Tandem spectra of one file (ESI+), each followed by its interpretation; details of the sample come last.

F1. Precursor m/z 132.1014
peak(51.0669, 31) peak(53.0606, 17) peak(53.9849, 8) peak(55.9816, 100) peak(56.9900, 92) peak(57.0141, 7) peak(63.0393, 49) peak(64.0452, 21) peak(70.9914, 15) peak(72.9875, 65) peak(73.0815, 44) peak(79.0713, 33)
Composition C6H14NO2+; not identified further. A better scan would help confirm this. Much of the strong signal is not assigned to this ion. Eluted at 0.5 min.

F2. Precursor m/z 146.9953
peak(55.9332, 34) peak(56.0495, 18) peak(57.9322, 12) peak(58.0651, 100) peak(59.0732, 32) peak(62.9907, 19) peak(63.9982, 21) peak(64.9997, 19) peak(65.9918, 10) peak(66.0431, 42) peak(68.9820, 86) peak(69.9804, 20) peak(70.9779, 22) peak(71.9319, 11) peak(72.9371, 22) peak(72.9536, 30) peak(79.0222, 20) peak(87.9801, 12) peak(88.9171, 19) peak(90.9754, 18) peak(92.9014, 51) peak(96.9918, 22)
Likely inorganic or metal-containing ion. A better scan would help confirm this. Eluted at 0.6 min.

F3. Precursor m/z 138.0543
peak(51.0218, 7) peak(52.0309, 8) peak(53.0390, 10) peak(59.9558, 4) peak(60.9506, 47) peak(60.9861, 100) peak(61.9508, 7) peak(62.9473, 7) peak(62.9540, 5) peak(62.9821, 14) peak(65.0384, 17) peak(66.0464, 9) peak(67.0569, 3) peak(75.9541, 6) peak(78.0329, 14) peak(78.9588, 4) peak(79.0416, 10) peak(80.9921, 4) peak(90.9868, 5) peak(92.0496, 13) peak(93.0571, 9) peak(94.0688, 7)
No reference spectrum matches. No formula scored well. Precursor loses CH2O2 to 92.0496, C2H4O2 to 78.0329. Low-mass fragments fit 92.0496 C6H6N+, 65.0384 C5H5+, 53.0390 C4H5+. Eluted at 0.6 min.

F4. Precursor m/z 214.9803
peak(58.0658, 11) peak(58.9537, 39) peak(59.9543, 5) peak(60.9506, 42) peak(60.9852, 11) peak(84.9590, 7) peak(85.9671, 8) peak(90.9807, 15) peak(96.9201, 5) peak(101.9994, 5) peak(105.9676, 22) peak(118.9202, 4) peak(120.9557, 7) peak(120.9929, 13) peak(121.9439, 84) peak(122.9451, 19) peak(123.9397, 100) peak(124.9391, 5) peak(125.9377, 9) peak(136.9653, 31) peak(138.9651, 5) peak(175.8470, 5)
Likely inorganic or metal-containing ion. Eluted at 0.6 min.

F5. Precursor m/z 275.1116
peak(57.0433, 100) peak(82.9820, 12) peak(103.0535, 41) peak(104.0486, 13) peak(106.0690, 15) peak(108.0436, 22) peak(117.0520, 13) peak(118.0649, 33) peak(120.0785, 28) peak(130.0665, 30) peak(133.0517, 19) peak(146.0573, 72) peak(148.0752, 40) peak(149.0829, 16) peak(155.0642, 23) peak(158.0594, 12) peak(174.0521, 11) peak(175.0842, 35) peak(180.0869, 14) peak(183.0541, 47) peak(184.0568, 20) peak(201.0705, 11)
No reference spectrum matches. No formula scored well. Low-mass fragments fit 118.0649 C8H8N+, 57.0433 C2H5N2+. Eluted at 0.6 min.

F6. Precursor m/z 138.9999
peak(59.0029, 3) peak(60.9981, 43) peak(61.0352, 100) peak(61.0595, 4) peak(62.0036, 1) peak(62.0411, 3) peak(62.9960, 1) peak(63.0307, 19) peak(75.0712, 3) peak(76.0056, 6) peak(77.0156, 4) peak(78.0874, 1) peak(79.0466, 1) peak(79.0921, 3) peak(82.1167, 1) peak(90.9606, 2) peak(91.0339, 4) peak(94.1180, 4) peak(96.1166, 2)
Likely inorganic or metal-containing ion. A better scan would help confirm this. Eluted at 0.8 min.

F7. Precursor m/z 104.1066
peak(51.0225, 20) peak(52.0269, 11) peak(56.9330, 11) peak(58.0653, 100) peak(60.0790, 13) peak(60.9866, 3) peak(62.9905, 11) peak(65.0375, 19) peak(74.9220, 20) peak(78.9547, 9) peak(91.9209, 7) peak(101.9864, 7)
Composition C5H14NO+; not identified further. A better scan would help confirm this. Eluted at 1.1 min.

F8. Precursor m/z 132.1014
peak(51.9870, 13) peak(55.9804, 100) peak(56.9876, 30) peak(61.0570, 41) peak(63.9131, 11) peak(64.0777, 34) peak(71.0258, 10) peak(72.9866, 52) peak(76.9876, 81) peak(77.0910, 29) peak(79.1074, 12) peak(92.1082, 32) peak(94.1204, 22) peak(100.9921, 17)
Composition C6H14NO2+; not identified further. Much of the strong signal is not assigned to this ion. Eluted at 1.2 min.

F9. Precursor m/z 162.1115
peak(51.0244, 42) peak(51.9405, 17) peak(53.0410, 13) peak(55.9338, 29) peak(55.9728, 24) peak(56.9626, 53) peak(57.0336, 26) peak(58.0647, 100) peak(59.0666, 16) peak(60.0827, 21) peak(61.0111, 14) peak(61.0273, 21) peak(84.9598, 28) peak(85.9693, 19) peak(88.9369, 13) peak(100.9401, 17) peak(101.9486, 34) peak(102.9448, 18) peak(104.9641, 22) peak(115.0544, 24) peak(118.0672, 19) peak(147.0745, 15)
Composition C7H16NO3+; not identified further. Much of the strong signal is not assigned to this ion. Eluted at 1.3 min.

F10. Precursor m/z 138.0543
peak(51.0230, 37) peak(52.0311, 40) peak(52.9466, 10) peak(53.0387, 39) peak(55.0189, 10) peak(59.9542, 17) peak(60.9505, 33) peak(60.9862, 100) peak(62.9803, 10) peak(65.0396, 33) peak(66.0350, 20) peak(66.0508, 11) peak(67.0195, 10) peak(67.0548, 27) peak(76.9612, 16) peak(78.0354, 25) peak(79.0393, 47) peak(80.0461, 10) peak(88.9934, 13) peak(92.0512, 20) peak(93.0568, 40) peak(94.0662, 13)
Composition C7H8NO2+; not identified further. Eluted at 1.4 min.

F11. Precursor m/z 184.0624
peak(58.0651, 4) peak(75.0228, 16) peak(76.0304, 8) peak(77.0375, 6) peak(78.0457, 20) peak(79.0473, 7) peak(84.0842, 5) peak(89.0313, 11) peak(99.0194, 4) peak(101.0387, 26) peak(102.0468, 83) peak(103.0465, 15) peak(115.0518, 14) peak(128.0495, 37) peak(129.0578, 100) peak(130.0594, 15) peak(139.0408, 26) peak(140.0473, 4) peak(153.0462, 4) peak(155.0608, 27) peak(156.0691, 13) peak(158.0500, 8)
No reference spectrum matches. No formula scored well. Precursor loses CH3NO to 139.0408. Low-mass fragments fit 128.0495 C9H6N+. Eluted at 1.4 min.

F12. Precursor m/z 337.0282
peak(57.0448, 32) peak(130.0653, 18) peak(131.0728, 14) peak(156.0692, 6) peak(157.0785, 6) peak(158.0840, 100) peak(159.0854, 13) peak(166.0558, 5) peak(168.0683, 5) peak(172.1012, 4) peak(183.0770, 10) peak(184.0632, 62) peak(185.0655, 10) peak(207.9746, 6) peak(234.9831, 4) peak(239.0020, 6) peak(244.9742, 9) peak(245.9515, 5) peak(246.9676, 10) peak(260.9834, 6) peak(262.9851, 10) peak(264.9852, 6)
Best ion formula, uncertain: C13H14BrN4O2+. Eluted at 1.4 min.
Candidates for C13H13BrN4O2 [M+H]+, with the chance of each: 0.44 C[N+]1=C(N)NCC1c1c(C(=O)[O-])[nH]c2ccc(Br)cc12; 0.56 not listed
Peak assignments: 207.9746: C9H7BrN+; 130.0653: C9H8N+; 57.0448: C2H5N2+

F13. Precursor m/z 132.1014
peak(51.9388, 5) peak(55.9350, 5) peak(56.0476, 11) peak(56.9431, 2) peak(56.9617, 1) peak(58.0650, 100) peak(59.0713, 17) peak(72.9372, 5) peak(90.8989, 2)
Likely formula C6H13NO2 ([M+H]+, ion C6H14NO2+). Likely class: Carboxylic acids and derivatives. Eluted at 1.6 min.
Peak assignments: 58.0650: C3H8N+ loss of C3H6O2

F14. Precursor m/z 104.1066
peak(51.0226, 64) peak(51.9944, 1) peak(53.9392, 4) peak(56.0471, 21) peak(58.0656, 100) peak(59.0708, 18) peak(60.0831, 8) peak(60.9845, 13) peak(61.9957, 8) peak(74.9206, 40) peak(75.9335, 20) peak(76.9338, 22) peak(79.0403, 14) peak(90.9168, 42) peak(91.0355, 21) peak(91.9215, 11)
Composition C5H14NO+; not identified further. A better scan would help confirm this. Much of the strong signal is not assigned to this ion. Eluted at 1.8 min.

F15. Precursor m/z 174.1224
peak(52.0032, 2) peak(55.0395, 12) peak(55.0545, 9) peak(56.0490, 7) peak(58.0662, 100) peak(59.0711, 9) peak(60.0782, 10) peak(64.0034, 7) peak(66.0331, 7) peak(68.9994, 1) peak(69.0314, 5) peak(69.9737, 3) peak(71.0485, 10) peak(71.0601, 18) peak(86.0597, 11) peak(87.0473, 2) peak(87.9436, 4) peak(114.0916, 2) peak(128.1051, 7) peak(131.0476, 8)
Best ion formula, uncertain: C7H16N3O2+. Eluted at 2.1 min.
Peak assignments: 86.0597: C4H8NO+ loss of C3H8N2O; 71.0601: C3H7N2+; 71.0485: C4H7O+; 66.0331: C4H4N+; 58.0662: C3H8N+; 56.0490: C3H6N+; 55.0545: C4H7+

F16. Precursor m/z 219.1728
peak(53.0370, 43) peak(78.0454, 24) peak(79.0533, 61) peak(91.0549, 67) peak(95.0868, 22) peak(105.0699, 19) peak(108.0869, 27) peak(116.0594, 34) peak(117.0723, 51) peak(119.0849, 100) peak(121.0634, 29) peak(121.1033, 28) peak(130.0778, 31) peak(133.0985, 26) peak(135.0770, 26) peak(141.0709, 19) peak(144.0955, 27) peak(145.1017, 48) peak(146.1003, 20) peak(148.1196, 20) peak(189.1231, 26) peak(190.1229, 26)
Composition C15H23O+; not identified further. Eluted at 2.2 min.

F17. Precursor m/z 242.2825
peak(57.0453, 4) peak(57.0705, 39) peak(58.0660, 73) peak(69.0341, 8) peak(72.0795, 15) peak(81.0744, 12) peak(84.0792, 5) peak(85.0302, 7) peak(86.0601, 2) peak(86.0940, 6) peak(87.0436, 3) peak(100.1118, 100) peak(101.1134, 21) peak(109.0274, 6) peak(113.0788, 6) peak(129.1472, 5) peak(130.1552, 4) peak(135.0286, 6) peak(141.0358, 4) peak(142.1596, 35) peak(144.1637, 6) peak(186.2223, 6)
Tentatively Tetrabutylammonium, CCCC[N+](CCCC)(CCCC)CCCC (C16H36N, [M]+). Likely class: Organonitrogen compounds. Eluted at 2.5 min.
Candidates for C16H36N [M]+, with the chance of each: 0.56 Tetrabutylammonium, CCCC[N+](CCCC)(CCCC)CCCC; 0.44 not listed
Peak assignments: 186.2223: C12H28N+ loss of C4H8; 142.1596: C9H20N+; 100.1118: C6H14N+; 72.0795: C4H10N+; 58.0660: C3H8N+; 57.0705: C4H9+

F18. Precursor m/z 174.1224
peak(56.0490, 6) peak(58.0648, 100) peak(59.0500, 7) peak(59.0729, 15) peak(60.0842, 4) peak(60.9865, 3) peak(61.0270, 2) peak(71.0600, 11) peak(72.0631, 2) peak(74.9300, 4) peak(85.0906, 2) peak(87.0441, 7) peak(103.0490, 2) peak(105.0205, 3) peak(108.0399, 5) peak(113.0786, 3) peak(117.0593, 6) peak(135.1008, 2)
Best ion formula, uncertain: C7H16N3O2+. Eluted at 2.6 min.
Peak assignments: 87.0441: C4H7O2+ loss of C3H9N3; 71.0600: C3H7N2+; 59.0500: C3H7O+; 58.0648: C3H8N+; 56.0490: C3H6N+

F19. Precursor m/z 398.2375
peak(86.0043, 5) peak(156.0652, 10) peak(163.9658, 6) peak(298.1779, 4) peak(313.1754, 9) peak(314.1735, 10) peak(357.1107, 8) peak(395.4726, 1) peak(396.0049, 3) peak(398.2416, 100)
Tentatively CC(C)(C)C(=O)Nc1cc(NC(=O)C(C)(C)C)cc(NC(=O)C(C)(C)C)c1 (C21H33N3O3, [M+Na]+). This ion alone may not settle the call. Eluted at 2.7 min.
Peak assignments: 398.2416: C21H33N3NaO3+ precursor; 313.1754: C18H26NaO3+ loss of C3H7N3; 156.0652: C7H10NO3+

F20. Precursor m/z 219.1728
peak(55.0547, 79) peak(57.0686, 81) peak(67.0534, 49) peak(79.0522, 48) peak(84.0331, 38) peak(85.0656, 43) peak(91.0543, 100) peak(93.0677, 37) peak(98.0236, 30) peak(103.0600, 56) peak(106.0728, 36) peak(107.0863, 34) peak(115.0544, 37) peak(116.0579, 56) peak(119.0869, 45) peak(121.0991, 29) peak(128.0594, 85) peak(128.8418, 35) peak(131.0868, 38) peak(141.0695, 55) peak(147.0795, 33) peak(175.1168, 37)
Composition C15H23O+; not identified further. Much of the strong signal is not assigned to this ion. Eluted at 2.8 min.

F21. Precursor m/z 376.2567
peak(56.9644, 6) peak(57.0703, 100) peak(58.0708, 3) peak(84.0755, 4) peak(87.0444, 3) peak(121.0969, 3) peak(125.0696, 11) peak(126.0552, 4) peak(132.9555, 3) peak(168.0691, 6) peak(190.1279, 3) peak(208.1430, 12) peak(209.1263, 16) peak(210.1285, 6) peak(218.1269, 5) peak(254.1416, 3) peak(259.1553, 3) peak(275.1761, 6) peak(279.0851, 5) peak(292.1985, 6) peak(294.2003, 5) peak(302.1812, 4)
Likely formula C21H33N3O3 ([M+H]+, ion C21H34N3O3+). Eluted at 2.8 min.
Candidates for C21H33N3O3 [M+H]+, with the chance of each: 0.27 CC(C)(C)C(=O)Nc1cc(NC(=O)C(C)(C)C)cc(NC(=O)C(C)(C)C)c1; 0.73 not listed
Peak assignments: 275.1761: C16H23N2O2+; 218.1269: C12H16N3O+; 209.1263: C11H17N2O2+; 208.1430: C11H18N3O+; 126.0552: C6H8NO2+; 125.0696: C6H9N2O+; 57.0703: C4H9+

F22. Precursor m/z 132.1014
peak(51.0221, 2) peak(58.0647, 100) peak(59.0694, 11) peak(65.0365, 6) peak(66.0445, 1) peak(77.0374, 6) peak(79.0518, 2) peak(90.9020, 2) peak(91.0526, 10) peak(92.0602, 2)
Composition C6H14NO2+; not identified further. Likely class: Carboxylic acids and derivatives. A better scan would help confirm this. Eluted at 2.8 min.
Peak assignments: 58.0647: C3H8N+ loss of C3H6O2

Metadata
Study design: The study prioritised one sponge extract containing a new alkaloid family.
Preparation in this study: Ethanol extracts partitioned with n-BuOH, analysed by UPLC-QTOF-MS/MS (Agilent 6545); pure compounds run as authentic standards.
Run type: standard
Method: UPLC-QTOF MS/MS, Agilent 6545
Study: Marine Specimens Lab
Accession: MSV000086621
